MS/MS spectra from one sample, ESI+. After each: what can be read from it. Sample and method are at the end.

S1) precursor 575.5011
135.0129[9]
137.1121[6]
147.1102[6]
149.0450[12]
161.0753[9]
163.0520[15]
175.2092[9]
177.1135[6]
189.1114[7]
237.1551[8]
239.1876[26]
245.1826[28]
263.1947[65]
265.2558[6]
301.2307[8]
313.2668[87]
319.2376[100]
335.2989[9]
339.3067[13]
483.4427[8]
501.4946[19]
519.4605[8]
Ion formula probably C37H67O4+. A better scan would help confirm this. Much of the strong signal is not assigned to this ion. RT = 22.3 min

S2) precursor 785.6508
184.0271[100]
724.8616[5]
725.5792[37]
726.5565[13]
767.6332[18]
Ion formula probably C45H90N2O6P+. A better scan would help confirm this. RT = 22.5 min

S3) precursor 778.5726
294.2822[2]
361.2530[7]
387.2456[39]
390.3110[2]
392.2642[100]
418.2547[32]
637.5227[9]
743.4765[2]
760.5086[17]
Ion formula C45H81NO7P+; adduct and structure open. A better scan would help confirm this. RT = 21.9 min

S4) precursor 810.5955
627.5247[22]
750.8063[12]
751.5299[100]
Ion formula probably C44H86NNaO8P+. RT = 22.0 min

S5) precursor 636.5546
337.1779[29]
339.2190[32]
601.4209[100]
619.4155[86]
Ion formula C39H74NO5+; adduct and structure open. A better scan would help confirm this. Much of the strong signal is not assigned to this ion. RT = 22.5 min

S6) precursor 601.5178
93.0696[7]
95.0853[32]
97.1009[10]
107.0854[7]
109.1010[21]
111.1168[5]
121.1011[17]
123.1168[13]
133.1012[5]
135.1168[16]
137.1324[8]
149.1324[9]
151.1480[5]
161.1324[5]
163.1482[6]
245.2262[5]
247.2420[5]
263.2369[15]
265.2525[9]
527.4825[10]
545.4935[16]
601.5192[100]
Ion formula probably C39H69O4+. Confidence 0.85. RT = 22.4 min

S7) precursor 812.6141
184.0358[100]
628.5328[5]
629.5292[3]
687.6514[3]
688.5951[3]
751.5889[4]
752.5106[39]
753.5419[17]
Ion C46H87NO8P+, likely [M+H]+ of C46H86NO8P; structure open. Likely class: Glycerophospholipids. A better scan would help confirm this. Confidence 0.90. RT = 21.9 min

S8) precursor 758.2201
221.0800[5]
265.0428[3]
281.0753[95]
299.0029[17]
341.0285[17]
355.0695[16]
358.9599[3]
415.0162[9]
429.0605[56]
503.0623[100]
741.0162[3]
Likely siloxane background ion. A better scan would help confirm this. Confidence 0.93. RT = 22.6 min

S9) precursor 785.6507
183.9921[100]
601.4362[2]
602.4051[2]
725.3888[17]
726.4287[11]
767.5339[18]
Probably SM 40:2;O2, C45H89N2O6P, as [M+H]+. A better scan would help confirm this. Confidence 0.84. RT = 22.0 min

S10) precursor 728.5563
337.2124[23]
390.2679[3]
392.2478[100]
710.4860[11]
Ion formula C41H79NO7P+; adduct and structure open. Likely class: Glycerophospholipids. A better scan would help confirm this. Confidence 0.95. RT = 22.0 min

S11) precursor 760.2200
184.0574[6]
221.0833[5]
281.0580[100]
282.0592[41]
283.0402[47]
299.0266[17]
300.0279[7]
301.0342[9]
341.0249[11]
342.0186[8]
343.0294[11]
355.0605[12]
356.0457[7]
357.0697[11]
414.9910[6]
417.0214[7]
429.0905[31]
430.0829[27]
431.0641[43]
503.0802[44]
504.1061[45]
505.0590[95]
Likely siloxane background ion. A better scan would help confirm this. Confidence 0.93. RT = 22.6 min

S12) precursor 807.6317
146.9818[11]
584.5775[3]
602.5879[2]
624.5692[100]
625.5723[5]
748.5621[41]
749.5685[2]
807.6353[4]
Tentatively the lipid SM 40:2;O2 (C45H89N2O6P, [M+Na]+). Confidence 0.51. RT = 22.2 min

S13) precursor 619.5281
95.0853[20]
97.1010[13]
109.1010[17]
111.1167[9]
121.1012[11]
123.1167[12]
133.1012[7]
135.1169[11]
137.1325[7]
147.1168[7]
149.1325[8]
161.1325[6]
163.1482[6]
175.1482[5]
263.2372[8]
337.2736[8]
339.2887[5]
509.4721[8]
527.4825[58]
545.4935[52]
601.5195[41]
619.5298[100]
Ion C39H71O5+, likely [M+H]+ of C39H70O5; structure open. Confidence 0.85. RT = 22.5 min

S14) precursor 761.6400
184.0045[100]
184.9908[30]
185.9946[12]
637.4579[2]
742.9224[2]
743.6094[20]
Ion formula probably C43H88N2O6P+. The selected precursor is its M+2 isotope peak. RT = 22.2 min

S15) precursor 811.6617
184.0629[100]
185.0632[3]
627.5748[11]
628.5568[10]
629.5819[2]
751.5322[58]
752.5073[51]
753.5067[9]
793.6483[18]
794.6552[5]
Ion formula probably C45H93N2NaO6P+. A better scan would help confirm this. RT = 22.1 min

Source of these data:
Acquired on: LTQ Velos ETD
Method: LC-MS/MS lipidomics positive mode
Run type: pooled QC
Title: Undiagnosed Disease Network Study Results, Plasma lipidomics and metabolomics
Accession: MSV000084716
